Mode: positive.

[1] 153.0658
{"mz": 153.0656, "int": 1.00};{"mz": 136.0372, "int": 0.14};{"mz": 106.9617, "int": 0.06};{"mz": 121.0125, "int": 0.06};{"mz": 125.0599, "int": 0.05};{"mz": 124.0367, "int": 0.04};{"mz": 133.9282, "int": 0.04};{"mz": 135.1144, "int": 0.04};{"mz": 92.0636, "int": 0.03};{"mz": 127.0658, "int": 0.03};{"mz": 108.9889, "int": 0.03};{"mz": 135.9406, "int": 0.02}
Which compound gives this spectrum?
Ion formula probably C7H9N2O2+. Retention 0.7 min.

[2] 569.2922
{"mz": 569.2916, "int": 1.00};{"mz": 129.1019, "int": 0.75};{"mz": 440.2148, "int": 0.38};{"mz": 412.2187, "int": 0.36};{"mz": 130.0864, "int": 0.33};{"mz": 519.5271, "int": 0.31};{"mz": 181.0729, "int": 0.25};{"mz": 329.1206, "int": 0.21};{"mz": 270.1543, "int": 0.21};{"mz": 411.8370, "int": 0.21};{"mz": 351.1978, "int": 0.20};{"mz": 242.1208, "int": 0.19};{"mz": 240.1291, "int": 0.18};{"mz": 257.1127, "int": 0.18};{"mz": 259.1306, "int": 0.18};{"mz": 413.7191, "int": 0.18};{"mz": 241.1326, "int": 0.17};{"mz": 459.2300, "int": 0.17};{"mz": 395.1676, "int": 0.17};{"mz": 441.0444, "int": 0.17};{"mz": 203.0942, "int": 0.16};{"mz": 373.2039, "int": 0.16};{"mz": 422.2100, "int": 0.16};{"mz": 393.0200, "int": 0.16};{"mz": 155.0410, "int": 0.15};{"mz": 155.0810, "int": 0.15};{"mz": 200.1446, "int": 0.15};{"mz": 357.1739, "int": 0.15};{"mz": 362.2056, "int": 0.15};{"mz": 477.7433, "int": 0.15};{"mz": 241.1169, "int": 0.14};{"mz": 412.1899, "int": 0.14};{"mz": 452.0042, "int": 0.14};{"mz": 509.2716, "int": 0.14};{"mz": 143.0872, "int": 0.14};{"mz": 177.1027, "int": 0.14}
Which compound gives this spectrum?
Precursor loses C2H4O2 to 509.2716. Small ions: 130.0864 C6H12NO2+, 129.1019 C6H13N2O+. Retention 2.4 min.

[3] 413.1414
{"mz": 136.0619, "int": 1.00} <C5H6N5+>;{"mz": 281.1021, "int": 0.96};{"mz": 162.0410, "int": 0.43} <C6H4N5O+>;{"mz": 156.0774, "int": 0.17} <C6H10N3O2+>;{"mz": 357.0270, "int": 0.13};{"mz": 290.1041, "int": 0.12};{"mz": 210.9179, "int": 0.12};{"mz": 268.2038, "int": 0.11};{"mz": 369.0153, "int": 0.11};{"mz": 200.0515, "int": 0.11} <C3H10N3O7+>;{"mz": 214.9476, "int": 0.11};{"mz": 410.7830, "int": 0.10};{"mz": 411.0417, "int": 0.10};{"mz": 217.0991, "int": 0.10};{"mz": 229.1567, "int": 0.10};{"mz": 270.1126, "int": 0.10};{"mz": 305.0808, "int": 0.10};{"mz": 374.2232, "int": 0.10};{"mz": 184.0696, "int": 0.10};{"mz": 332.1829, "int": 0.10};{"mz": 315.0244, "int": 0.09};{"mz": 218.8796, "int": 0.09};{"mz": 120.0676, "int": 0.09};{"mz": 319.0167, "int": 0.09};{"mz": 226.0417, "int": 0.08};{"mz": 188.0707, "int": 0.08} <C11H10NO2+>;{"mz": 329.1844, "int": 0.08};{"mz": 341.1891, "int": 0.08};{"mz": 398.0748, "int": 0.08};{"mz": 159.0835, "int": 0.08};{"mz": 321.0258, "int": 0.07};{"mz": 207.1415, "int": 0.07};{"mz": 282.9949, "int": 0.07};{"mz": 337.0392, "int": 0.07};{"mz": 389.0233, "int": 0.07};{"mz": 353.0739, "int": 0.07} <C13H13N4O8+>
Annotation?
Likely N6-Threonylcarbamoyladenosine, CC(O)C(NC(=O)Nc1ncnc2c1ncn2C1OC(CO)C(O)C1O)C(=O)O or a close isomer (C15H20N6O8, [M+H]+). Class: Purine nucleosides. Retention 2.5 min.
Chance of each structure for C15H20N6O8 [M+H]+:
N6-Threonylcarbamoyladenosine, CC(O)C(NC(=O)Nc1ncnc2c1ncn2C1OC(CO)C(O)C1O)C(=O)O: 0.45
CC(O)C(NC(=O)Nc1ncnc2c1ncn2C1(CO)OCC(O)C1O)C(=O)O: 0.05
CC(O)C(NC(=O)Nc1ncnc2c1ncn2C1(O)COC(CO)C1O)C(=O)O: 0.03
something else: 0.47

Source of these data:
Species: Homo sapiens
Instrument: maXis 4G
Preparation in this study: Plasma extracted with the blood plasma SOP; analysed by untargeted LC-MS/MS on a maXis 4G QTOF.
Material: blood plasma
Clinical group: healthy
Project: Nobel twin study blood plasma
Accession: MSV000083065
